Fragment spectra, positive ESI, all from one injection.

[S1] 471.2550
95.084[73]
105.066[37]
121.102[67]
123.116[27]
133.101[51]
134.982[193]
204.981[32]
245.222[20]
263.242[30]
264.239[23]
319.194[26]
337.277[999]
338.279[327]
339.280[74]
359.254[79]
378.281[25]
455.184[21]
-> Likely formula C22H41O7P ([M+Na]+, ion C22H41NaO7P+). Likely class: Glycerophospholipids. Retention 316 s.
Possible structures for C22H41O7P [M+Na]+ (probability): CCCCCC=CCC=CCCCCCCCC(=O)OCC(O)COP(=O)(O)OC 48%; CCCCCC=CCC=CCCCCCCCC(=O)OC(CO)COP(=O)(O)OC (in silico) 6%; other 46%
Annotated peaks: m/z 121.102 C9H13+; m/z 133.101 C10H13+; m/z 134.982 CH5NaO4P+; m/z 337.277 C21H37O3+; m/z 359.254 C21H36NaO3+

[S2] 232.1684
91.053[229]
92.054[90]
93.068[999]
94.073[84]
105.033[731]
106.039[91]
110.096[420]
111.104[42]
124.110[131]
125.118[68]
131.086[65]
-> Ion formula probably C15H22NO+. This scan alone may not settle the call. Retention 135 s.
Annotated peaks: m/z 91.053 C7H7+; m/z 93.068 C7H9+; m/z 105.033 C7H5O+; m/z 110.096 C7H12N+; m/z 131.086 C10H11+

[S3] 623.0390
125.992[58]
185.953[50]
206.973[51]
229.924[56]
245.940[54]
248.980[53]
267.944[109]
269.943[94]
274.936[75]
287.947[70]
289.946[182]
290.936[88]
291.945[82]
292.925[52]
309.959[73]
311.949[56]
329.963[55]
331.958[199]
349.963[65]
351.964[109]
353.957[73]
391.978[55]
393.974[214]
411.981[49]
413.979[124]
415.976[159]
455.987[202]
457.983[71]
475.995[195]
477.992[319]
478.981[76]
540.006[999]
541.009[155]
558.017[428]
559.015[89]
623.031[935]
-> Likely inorganic or metal-containing ion. This scan alone may not settle the call. Retention 247 s.

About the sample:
Listed for the study as a whole: Solanum lycopersicum, Capsicum annuum, Solanum umbelliferum
MS platform: micrOTOF-Q II
Preparation in this study: Tissue extracted in 2:2:1 ethyl acetate:methanol:water with bead beating, dried, resuspended in 9:1 methanol:water; Agilent 1290 UHPLC, C18 Kinetex column, Bruker QTOF ESI positive, DDA.
Sample metadata: material: stem; extract: ethyl acetate:methanol:water 2:2:1
Title: 3D Nightshades MTQ
Tags: Plant, Metabolomics, Untargeted Metabolomics, GNPS, Nightshade
Repository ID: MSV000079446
